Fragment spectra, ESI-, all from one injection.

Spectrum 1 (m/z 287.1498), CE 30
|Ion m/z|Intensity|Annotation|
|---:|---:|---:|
|59.014|100|C2H3O2-|
|227.974|18||
|203.973|10||
|287.151|7|precursor|
|87.009|5|C3H3O3-|
Call: Best ion formula, uncertain: C14H23O6-. Estimated probability 0.57. The spectrum may be mixed. tR 490 s.

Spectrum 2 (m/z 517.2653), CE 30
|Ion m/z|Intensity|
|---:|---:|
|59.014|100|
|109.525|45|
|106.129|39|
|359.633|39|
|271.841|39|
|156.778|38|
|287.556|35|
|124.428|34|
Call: Best ion formula, uncertain: C25H41O11-. Another ion of the same compound would help confirm this. Much of the strong signal is not assigned to this ion. The spectrum may be mixed. tR 490 s.

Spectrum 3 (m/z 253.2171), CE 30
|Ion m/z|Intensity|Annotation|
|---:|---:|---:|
|253.217|100|precursor|
|209.155|87|C13H21O2- (loss of C3H8)|
|105.383|11||
|144.496|10||
|95.562|9||
Call: Likely formula C16H30O2 ([M-H]-, ion C16H29O2-). This scan alone may not settle the call. Estimated probability 0.76. The spectrum may be mixed. tR 491 s.

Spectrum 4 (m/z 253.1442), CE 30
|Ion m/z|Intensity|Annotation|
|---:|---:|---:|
|209.155|100|C13H21O2- (loss of CO2)|
|126.910|9||
Call: Likely formula C14H22O4 ([M-H]-, ion C14H21O4-). This scan alone may not settle the call. Estimated probability 0.72. The spectrum may be mixed. tR 489 s.
Ranked candidates for C14H22O4 [M-H]-: C=C1C(=O)OC(CCCCCCCC)C1C(=O)O (23%); 4-methyl-2-octyl-5-oxo-2H-furan-3-carboxylic acid, CCCCCCCCC1OC(=O)C(C)=C1C(=O)O (3%); other (74%)

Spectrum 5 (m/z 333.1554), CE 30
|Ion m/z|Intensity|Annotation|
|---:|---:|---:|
|59.014|100|C2H3O2-|
|87.009|36|C3H3O3-|
|333.153|32|precursor|
|57.035|23|C3H5O-|
Call: Best ion formula, uncertain: C15H25O8-. Estimated probability 0.57. tR 491 s.

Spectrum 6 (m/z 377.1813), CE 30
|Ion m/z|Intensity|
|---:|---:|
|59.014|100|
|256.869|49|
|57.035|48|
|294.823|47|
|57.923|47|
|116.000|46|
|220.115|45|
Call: Best ion formula, uncertain: C17H29O9-. This scan alone may not settle the call. The spectrum may be mixed. tR 491 s.

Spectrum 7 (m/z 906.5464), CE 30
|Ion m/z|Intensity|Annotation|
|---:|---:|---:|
|141.017|100|C4H6NaO4-|
|857.344|5||
|301.219|5||
|577.772|5||
|184.149|4||
|136.851|4||
Call: Best ion formula, uncertain: C47H82NNaO12P-. Another ion of the same compound would help confirm this. Estimated probability 0.61. tR 489 s.

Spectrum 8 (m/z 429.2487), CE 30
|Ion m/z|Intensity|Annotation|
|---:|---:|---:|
|59.014|100|C2H3O2-|
|429.251|22|precursor|
|111.893|17||
|140.883|17||
|369.238|15||
|338.842|15||
|143.121|14||
|113.126|14||
Call: Best ion formula, uncertain: C22H37O8-. This scan alone may not settle the call. Estimated probability 0.89. The spectrum may be mixed. tR 489 s.

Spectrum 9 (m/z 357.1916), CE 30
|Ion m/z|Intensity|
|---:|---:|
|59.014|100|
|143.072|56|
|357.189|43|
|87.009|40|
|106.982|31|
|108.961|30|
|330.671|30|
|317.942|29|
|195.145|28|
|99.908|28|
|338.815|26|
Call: Ion formula C18H29O7-; adduct and structure open. This scan alone may not settle the call. The spectrum may be mixed. tR 491 s.

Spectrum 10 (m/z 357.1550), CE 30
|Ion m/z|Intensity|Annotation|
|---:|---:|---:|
|59.014|100|C2H3O2-|
|87.009|57|C3H3O3-|
|113.061|27|C6H9O2-|
|57.034|25|C3H5O-|
|98.037|24||
Call: Best ion formula, uncertain: C17H25O8-. Estimated probability 0.62. The spectrum may be mixed. tR 489 s.

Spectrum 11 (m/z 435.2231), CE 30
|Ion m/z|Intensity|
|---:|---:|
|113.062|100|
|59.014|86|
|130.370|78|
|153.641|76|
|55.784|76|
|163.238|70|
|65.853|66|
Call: Ion formula C20H35O10-; adduct and structure open. This scan alone may not settle the call. Much of the strong signal is not assigned to this ion. tR 490 s.

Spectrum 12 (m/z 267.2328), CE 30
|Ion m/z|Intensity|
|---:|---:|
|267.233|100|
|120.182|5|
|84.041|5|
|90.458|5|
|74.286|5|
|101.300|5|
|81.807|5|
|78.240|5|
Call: Ion formula C17H31O2-; adduct and structure open. Possibly formed in the source. tR 490 s.

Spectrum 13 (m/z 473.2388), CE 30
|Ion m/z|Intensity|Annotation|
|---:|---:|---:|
|59.014|100|C2H3O2-|
|143.071|42|C7H11O3-|
|87.009|31|C3H3O3-|
|208.176|26||
|137.008|25||
|134.832|24||
|192.116|23|C12H16O2-•|
Call: Best ion formula, uncertain: C23H37O10-. Another ion of the same compound would help confirm this. Estimated probability 0.82. The spectrum may be mixed. tR 490 s.

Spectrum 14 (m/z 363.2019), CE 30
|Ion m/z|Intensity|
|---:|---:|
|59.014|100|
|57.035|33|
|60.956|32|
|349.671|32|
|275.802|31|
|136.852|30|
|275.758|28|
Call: Best ion formula, uncertain: C17H31O8-. Much of the strong signal is not assigned to this ion. tR 490 s.

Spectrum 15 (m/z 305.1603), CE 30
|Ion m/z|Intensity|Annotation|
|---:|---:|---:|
|59.014|100|C2H3O2-|
|141.020|29|C6H5O4-|
|107.897|26||
|137.665|24||
|83.594|24||
|80.361|22||
|156.314|21||
Call: Best ion formula, uncertain: C14H25O7-. Estimated probability 0.85. The spectrum may be mixed. tR 490 s.

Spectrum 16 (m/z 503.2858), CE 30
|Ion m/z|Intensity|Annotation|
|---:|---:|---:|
|59.014|100|C2H3O2-|
|87.009|41|C3H3O3-|
|82.797|38||
Call: Ion formula C25H43O10-; adduct and structure open. Another ion of the same compound would help confirm this. Estimated probability 0.90. The spectrum may be mixed. tR 491 s.

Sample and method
Organism or sample type: Caenorhabditis elegans
Acquired on: Thermo Orbitrap ID-X Tribrid
This injection: time: day 1 adult; method: negative mode lipidomics, C18; genotype: wild type; material: whole worms (day 1 adults); medium: NGM plates with OP50, 51 mM NaCl; sample source: C.Elegans tissue
Dataset: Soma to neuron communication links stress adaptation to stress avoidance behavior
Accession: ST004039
